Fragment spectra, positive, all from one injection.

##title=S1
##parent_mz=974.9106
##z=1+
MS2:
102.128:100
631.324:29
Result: Best ion formula, uncertain: C62H120NO6+. A better scan would help confirm this. (p = 0.86). RT 21.4 min. Collision energy 30.

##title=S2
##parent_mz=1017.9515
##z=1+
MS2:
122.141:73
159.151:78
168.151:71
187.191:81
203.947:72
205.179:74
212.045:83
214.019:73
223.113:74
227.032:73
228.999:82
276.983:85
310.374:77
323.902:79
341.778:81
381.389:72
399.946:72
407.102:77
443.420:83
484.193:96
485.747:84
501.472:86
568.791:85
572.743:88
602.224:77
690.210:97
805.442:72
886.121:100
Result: Best ion formula, uncertain: C64H125N2O6+. Another ion of the same compound would help confirm this. Some main peaks are unassigned, so the spectrum may be mixed. RT 21.4 min. Collision energy 30.

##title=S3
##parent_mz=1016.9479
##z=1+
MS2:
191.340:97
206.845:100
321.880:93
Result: Best ion formula, uncertain: C65H124NO6+. What was isolated is the M+2 isotope of that ion. RT 21.4 min. Collision energy 30.

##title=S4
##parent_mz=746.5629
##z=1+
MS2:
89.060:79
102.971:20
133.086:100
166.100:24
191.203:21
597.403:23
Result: Best ion formula, uncertain: C37H80NO13+. (p = 0.57). RT 21.4 min. Collision energy 30.
Candidates for C37H76O13 [M+NH4]+, with the chance of each: CCCCCCCCCCCCCOCCOCCOCCOCCOCCOCCOCCOCCOCCOCCOCCOCCO (0.10) | none of these (0.90)

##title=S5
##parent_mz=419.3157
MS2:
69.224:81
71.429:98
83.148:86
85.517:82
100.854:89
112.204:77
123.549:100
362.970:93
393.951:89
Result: Best ion formula, uncertain: C26H43O4+. Another ion of the same compound would help confirm this. Some main peaks are unassigned, so the spectrum may be mixed. RT 21.4 min. Collision energy 30.

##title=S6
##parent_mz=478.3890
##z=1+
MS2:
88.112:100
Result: The ion is C29H52NO4+. A better scan would help confirm this. (p = 0.93). RT 21.4 min. Collision energy 30.

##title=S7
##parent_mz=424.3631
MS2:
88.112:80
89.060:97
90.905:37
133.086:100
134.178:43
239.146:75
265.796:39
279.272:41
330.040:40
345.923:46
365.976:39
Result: Best ion formula, uncertain: C22H50NO6+. Some main peaks are unassigned, so the spectrum may be mixed. RT 21.4 min. Collision energy 30.

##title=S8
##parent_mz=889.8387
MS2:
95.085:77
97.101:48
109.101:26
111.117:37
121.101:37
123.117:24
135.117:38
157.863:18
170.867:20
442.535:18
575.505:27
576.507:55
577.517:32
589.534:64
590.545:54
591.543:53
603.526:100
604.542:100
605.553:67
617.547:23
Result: The ion is C57H110NO5+. What was isolated is the M+1 isotope of that ion. RT 21.4 min. Collision energy 30.

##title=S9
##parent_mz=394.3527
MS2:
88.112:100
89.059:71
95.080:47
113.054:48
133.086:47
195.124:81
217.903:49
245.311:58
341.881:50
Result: Best ion formula, uncertain: C21H48NO5+. RT 21.4 min. Collision energy 30.

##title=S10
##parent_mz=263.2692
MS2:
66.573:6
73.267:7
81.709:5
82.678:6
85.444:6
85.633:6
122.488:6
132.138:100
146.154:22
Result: Best ion formula, uncertain: C14H35N2O2+. A better scan would help confirm this. (p = 0.79). RT 21.4 min. Collision energy 30.

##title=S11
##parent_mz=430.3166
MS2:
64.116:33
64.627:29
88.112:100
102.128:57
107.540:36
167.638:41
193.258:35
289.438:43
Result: Best ion formula, uncertain: C23H44NO6+. Some main peaks are unassigned, so the spectrum may be mixed. RT 21.4 min. Collision energy 30.

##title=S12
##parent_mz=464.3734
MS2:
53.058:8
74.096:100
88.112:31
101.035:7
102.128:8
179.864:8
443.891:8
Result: Best ion formula, uncertain: C28H50NO4+. (p = 0.75). RT 21.4 min. Collision energy 30.

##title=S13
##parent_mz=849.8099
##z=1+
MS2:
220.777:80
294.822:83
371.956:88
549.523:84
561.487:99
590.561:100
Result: Best ion formula, uncertain: C54H106NO5+. What was isolated is the M+1 isotope of that ion. RT 21.4 min. Collision energy 30.

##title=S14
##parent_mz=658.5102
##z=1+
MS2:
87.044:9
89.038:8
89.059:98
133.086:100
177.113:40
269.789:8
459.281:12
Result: C33H72NO11+; most likely C33H68O11 as [M+NH4]+. No structure assigned. (p = 0.78). RT 21.4 min. Collision energy 30.
Candidates for C33H68O11 [M+NH4]+, with the chance of each: C13-Alcohol-10-ethoxylate, CCCCCCCCCCCCCOCCOCCOCCOCCOCCOCCOCCOCCOCCOCCO (0.23) | CCCCCCCCCCCC(C)OCCOCCOCCOCCOCCOCCOCCOCCOCCOCCO (0.20) | CC(C)CCCCCCCCCCOCCOCCOCCOCCOCCOCCOCCOCCOCCOCCO (0.05) | none of these (0.52)

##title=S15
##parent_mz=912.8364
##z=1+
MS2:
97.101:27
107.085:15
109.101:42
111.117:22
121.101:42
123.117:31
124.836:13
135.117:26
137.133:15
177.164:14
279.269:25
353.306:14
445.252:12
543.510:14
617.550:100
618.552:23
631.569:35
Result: Best ion formula, uncertain: C59H110NO5+. A better scan would help confirm this. (p = 0.70). RT 21.4 min. Collision energy 30.

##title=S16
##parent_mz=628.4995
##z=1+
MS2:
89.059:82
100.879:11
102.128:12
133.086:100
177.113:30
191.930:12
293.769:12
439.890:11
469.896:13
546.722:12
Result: Best ion formula, uncertain: C32H70NO10+. A better scan would help confirm this. (p = 0.73). RT 21.4 min. Collision energy 30.
Candidates for C32H66O10 [M+NH4]+, with the chance of each: CCCCCCCCCCCCCCOCCOCCOCCOCCOCCOCCOCCOCCOCCO (0.19) | CCCCCCCCOCCOCCOCCOCCOCCOCCOCCOCCOCCOCCCCCC (0.03) | CCCCCCCOCCOCCOCCOCCOCCOCCOCCOCCOCCOCCCCCCC (0.03) | none of these (0.75)

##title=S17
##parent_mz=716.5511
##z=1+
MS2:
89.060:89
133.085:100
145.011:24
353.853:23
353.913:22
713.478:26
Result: Best ion formula, uncertain: C36H78NO12+. (p = 0.57). RT 21.4 min. Collision energy 30.

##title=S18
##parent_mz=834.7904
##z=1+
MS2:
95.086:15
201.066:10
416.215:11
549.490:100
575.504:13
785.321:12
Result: Best ion formula, uncertain: C53H104NO5+. A better scan would help confirm this. RT 21.4 min. Collision energy 30.

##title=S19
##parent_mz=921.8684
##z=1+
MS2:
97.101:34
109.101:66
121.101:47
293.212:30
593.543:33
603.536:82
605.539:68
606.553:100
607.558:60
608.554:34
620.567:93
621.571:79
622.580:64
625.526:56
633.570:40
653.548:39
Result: Best ion formula, uncertain: C58H114NO6+. What was isolated is the M+1 isotope of that ion. RT 21.4 min. Collision energy 30.

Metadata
Organism: Caenorhabditis elegans
Instrument: Thermo Orbitrap ID-X Tribrid
Method: positive mode lipidomics, C18
Material: whole worms (day 1 adults)
Medium: NGM plates with OP50, 51 mM NaCl
Genotype: osm-8(dr170) mutant
Time: day 1 adult
Sample: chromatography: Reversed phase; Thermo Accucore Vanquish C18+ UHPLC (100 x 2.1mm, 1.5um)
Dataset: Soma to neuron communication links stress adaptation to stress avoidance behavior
